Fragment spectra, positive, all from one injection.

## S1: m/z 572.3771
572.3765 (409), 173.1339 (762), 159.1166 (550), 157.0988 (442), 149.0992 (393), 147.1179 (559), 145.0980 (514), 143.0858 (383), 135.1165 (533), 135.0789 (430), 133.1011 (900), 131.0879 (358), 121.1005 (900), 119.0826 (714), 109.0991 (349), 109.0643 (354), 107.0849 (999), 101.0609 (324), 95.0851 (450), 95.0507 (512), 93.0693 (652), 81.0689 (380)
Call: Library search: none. Formula: undetermined. Small ions: 109.0643 C7H9O+, 107.0849 C8H11+, 95.0851 C7H11+, 93.0693 C7H9+, 81.0689 C6H9+. RT 2.6 min.

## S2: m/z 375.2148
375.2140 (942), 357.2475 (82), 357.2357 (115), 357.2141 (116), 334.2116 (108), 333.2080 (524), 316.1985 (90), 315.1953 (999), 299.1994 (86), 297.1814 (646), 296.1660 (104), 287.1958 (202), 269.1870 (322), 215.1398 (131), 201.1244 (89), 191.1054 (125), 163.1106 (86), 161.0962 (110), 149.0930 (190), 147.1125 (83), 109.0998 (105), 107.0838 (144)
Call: Ion C22H31O5+, likely [M+H]+ of C22H30O5; structure open. RT 2.6 min.

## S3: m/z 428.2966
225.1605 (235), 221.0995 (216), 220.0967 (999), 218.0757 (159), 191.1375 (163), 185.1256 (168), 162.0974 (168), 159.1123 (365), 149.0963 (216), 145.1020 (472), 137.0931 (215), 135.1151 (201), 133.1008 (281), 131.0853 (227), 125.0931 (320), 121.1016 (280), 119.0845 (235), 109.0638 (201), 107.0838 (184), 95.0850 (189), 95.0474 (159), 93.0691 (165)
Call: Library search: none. Formula: undetermined. Small ions: 131.0853 C10H11+, 119.0845 C9H11+, 95.0850 C7H11+, 93.0691 C7H9+. RT 2.6 min.

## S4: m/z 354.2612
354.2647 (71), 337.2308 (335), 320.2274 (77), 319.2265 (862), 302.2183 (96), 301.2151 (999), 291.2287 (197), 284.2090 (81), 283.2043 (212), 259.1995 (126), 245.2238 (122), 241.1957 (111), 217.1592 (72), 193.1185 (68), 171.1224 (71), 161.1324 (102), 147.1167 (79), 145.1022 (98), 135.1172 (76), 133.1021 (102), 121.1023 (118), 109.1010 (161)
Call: Composition C20H36NO4+; not identified further. RT 2.6 min.

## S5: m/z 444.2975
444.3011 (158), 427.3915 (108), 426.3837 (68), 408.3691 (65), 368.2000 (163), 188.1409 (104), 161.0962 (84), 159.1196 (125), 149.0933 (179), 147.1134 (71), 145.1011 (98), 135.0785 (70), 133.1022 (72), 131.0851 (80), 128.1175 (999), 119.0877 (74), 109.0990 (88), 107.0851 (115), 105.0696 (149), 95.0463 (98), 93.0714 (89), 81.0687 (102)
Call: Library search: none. Formula: undetermined. Small ions: 131.0851 C10H11+, 107.0851 C8H11+, 105.0696 C8H9+, 81.0687 C6H9+. RT 2.7 min.

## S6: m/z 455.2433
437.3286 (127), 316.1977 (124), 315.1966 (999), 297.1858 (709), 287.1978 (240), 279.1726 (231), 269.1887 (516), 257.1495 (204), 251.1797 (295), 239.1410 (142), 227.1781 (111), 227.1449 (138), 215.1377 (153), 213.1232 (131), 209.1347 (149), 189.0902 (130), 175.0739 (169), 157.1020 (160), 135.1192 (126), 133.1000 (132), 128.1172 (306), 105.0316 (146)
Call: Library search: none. Formula: undetermined. RT 2.8 min.

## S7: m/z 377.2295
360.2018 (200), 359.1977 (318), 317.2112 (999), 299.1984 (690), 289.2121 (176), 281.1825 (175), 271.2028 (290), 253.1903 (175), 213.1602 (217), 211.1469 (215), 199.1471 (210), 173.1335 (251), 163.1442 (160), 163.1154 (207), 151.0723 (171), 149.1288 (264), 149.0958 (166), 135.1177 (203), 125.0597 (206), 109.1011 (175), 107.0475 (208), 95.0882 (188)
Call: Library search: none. Formula: undetermined. Losses from the precursor: NH3 to 360.2018. Small ions: 149.0958 C10H13O+, 125.0597 C7H9O2+, 109.1011 C8H13+. RT 2.8 min.

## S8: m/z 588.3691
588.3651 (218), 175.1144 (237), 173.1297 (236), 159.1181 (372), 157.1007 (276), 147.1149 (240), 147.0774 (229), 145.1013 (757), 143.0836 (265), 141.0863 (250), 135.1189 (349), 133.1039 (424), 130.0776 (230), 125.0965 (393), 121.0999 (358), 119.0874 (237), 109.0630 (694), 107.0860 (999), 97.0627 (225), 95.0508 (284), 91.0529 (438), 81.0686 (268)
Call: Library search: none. Formula: undetermined. Small ions: 157.1007 C12H13+, 143.0836 C11H11+, 91.0529 C7H7+, 81.0686 C6H9+. RT 2.9 min.

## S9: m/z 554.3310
243.1399 (236), 237.1114 (417, C13H17O4+), 231.1349 (192, C15H19O2+), 221.1150 (999, C13H17O3+), 205.1219 (150, C13H17O2+), 203.1053 (194, C13H15O2+), 177.0910 (280), 175.1099 (180, C12H15O+), 167.0725 (357, C12H9N+•), 165.0888 (535, C10H13O2+), 165.0553 (208, C12H7N+•), 151.1106 (239, C10H15O+), 149.0955 (305, C10H13O+), 145.1000 (243, C11H13+), 139.0753 (179, C8H11O2+), 133.0991 (206), 125.0943 (278, C8H13O+), 121.1007 (162), 119.0840 (203, C9H11+), 107.0853 (236, C8H11+), 99.0420 (151), 95.0473 (161)
Call: Tentative composition C29H48NO9+. Confidence 0.56. RT 2.9 min.

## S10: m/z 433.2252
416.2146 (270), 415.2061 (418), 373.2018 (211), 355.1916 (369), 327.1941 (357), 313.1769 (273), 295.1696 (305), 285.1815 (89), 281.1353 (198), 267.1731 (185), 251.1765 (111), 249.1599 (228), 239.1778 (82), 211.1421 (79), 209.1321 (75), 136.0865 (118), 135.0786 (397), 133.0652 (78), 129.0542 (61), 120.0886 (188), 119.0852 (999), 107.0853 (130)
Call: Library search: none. Formula: undetermined. Losses from the precursor: C2H4O2 to 373.2018. Small ions: 129.0542 C6H9O3+, 119.0852 C9H11+, 107.0853 C8H11+. RT 3.0 min.

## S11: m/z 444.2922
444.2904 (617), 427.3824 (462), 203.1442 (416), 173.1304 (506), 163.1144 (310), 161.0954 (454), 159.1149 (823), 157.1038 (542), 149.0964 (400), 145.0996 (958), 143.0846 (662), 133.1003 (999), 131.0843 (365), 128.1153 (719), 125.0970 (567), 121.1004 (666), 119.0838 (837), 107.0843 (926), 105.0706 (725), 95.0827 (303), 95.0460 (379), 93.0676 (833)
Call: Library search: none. Formula candidates: C27H42NO2S+, score 0.60. If C27H42NO2S+: fragment formulas: 203.1442 C11H23OS+, 173.1304 C13H17+, 163.1144 C8H19OS+, 161.0954 C11H13O+, 159.1149 C12H15+, 157.1038 C9H17S+, 145.0996 C11H13+, 143.0846 C11H11+, 131.0843 C10H11+, 119.0838 C9H11+, 107.0843 C8H11+. RT 3.0 min.

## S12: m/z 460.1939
384.1505 (79), 383.1474 (366, C22H23O6+ (loss of C2H7NO2)), 351.1206 (49, C21H19O5+), 324.1297 (157), 323.1268 (999, C20H19O4+), 292.1040 (86), 291.0998 (520), 199.0745 (102, C13H11O2+), 171.0658 (37), 162.0633 (34), 161.0592 (310, C10H9O2+), 137.0598 (253), 128.1190 (40)
Call: [M+NH4]+ of C24H26O8; best candidate, uncertain: Dimeric coniferyl acetate, COc1cc(C2Oc3c(OC)cc(C=CCOC(C)=O)cc3C2COC(C)=O)ccc1O. Confidence 0.57. RT 3.0 min.
Chance of each structure for C24H26O8 [M+NH4]+: Dimeric coniferyl acetate, COc1cc(C2Oc3c(OC)cc(C=CCOC(C)=O)cc3C2COC(C)=O)ccc1O 0.57; other 0.43

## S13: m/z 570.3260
237.1111 (868, C13H17O4+), 219.1015 (239, C16H13N+•), 195.1020 (392, C14H13N+•), 177.0923 (304), 167.0695 (999, C9H11O3+), 165.0527 (410, C9H9O3+), 159.1176 (280), 151.1113 (296, C10H15O+), 149.0945 (292, C10H13O+), 145.0978 (229), 139.0747 (390, C8H11O2+), 137.0593 (468, C8H9O2+), 135.0787 (210, C9H11O+), 133.0992 (290), 131.0850 (405, C10H11+), 121.1012 (222), 119.0840 (282, C9H11+), 109.0632 (383, C7H9O+), 107.0853 (330, C8H11+), 99.0485 (240), 95.0484 (456, C6H7O+), 93.0699 (228, C7H9+)
Call: Tentative composition C29H48NO10+. Confidence 0.76. RT 3.1 min.

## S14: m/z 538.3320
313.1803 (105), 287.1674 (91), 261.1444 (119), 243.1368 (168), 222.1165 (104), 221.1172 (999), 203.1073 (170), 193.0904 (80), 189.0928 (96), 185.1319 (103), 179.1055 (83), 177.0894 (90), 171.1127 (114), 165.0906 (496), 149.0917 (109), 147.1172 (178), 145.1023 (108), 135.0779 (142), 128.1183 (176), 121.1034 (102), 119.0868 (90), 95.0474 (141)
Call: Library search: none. Formula: undetermined. Small ions: 165.0906 C10H13O2+. RT 3.2 min.

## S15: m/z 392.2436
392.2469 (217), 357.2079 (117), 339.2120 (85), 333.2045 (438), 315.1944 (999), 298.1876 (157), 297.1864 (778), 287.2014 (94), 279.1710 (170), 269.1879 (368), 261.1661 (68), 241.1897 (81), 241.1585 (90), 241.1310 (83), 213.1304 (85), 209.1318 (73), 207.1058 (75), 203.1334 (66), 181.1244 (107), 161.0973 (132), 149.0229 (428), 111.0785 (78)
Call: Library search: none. Formula: undetermined. RT 3.2 min.

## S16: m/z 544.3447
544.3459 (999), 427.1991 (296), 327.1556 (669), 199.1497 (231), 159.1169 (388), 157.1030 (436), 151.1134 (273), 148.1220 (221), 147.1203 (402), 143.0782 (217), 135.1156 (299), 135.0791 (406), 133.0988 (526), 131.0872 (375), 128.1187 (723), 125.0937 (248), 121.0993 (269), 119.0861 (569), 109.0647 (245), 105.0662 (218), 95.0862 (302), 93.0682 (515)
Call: Tentative composition C28H50NO9+. RT 3.2 min.

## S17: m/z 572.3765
185.1320 (264, C14H17+), 173.1319 (466, C13H17+), 159.1176 (997), 157.1002 (420, C12H13+), 149.0951 (292, C10H13O+), 147.1180 (607), 145.0996 (579, C11H13+), 135.1155 (360), 133.1018 (999), 131.0858 (396), 125.0963 (677), 121.1010 (446), 119.0860 (536), 109.0994 (615, C8H13+), 109.0639 (471, C7H9O+), 107.0846 (564, C8H11+), 105.0697 (678, C8H9+), 97.0653 (324), 95.0843 (318, C7H11+), 95.0476 (337, C6H7O+), 93.0691 (550, C7H9+), 81.0702 (426, C6H9+)
Call: Composition C30H54NO9+; not identified further. Confidence 0.99. RT 3.3 min.

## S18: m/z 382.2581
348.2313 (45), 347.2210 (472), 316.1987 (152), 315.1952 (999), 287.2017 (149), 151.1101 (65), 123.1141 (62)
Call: Composition C21H36NO5+; not identified further. RT 3.3 min.

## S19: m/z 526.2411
526.2410 (135, C29H36NO8+ precursor), 388.1821 (119), 387.2274 (70, C27H31O2+), 387.2159 (116, C26H29NO2+•), 387.1798 (999, C25H25NO3+•), 369.1745 (76), 345.1681 (819, C20H25O5+), 328.1625 (67), 327.2494 (108), 327.1580 (364, C20H23O4+), 299.1658 (175, C22H21N+•), 293.1504 (71, C20H21O2+), 285.1472 (100, C18H21O3+), 281.1565 (128, C12H25O7+), 253.1208 (90, C17H17O2+), 161.0956 (102, C11H13O+), 159.1177 (69), 149.0944 (69, C10H13O+), 147.0440 (82), 142.0967 (110), 109.0989 (74), 107.0876 (123)
Call: Tentative composition C29H36NO8+. Confidence 0.81. RT 3.4 min.

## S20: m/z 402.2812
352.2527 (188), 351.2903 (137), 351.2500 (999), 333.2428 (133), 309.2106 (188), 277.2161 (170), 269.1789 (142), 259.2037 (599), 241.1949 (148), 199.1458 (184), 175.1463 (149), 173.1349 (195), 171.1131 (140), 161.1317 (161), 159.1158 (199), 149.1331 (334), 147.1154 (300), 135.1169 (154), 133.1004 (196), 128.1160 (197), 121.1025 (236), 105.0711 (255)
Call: Ion C21H40NO6+, likely [M+NH4]+ of C21H36O6; structure open. RT 3.5 min.

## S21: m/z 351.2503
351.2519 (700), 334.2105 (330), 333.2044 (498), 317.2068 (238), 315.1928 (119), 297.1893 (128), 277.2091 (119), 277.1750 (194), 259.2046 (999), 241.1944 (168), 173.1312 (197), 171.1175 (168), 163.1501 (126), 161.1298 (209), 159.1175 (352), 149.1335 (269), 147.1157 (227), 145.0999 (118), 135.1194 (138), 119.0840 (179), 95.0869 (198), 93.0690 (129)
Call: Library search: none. Formula: undetermined. Small ions: 173.1312 C13H17+, 145.0999 C11H13+, 119.0840 C9H11+, 93.0690 C7H9+. RT 3.5 min.

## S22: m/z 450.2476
433.2261 (264), 415.2092 (326, C24H31O6+ (loss of H2O + NH3)), 391.2069 (53, C22H31O6+ (loss of C2H5NO)), 374.2042 (58), 373.1970 (486, C22H29O5+ (loss of C2H7NO2)), 356.1895 (113), 355.1880 (999, C22H27O4+ (loss of C2H9NO3)), 345.2110 (67), 327.1954 (366), 314.1796 (72), 313.1783 (284, C20H25O3+), 296.1732 (105), 295.1689 (442), 285.1819 (150, C19H25O2+), 268.1752 (48), 267.1722 (295, C19H23O+), 249.1656 (246), 207.1012 (71), 175.1154 (60), 171.1158 (55, C13H15+), 165.0927 (53), 128.1188 (107)
Call: Ion C24H36NO7+, likely [M+NH4]+ of C24H32O7; structure open. Class: Prenol lipids. Confidence 0.80. RT 3.5 min.

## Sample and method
Organism or sample type: Euphorbia lagascae
Instrument: maXis
Study design: Pooled ethyl acetate extracts of 43 Euphorbia species from a botanical garden greenhouse were profiled by LC-MS/MS to compare specialized metabolite diversity across species and subgeneric clades. The design is a species survey with one pooled extract per species.
Setting: botanical garden greenhouse
Material: whole plant, pooled specimens
Extract: ethyl acetate then acetonitrile
Method: LC-MS/MS reverse phase C18, ESI positive, qTOF maXis II
Data set: Metabolomic profiles of 43 Euphorbia species
Tags: Euphorbia, LC-MS
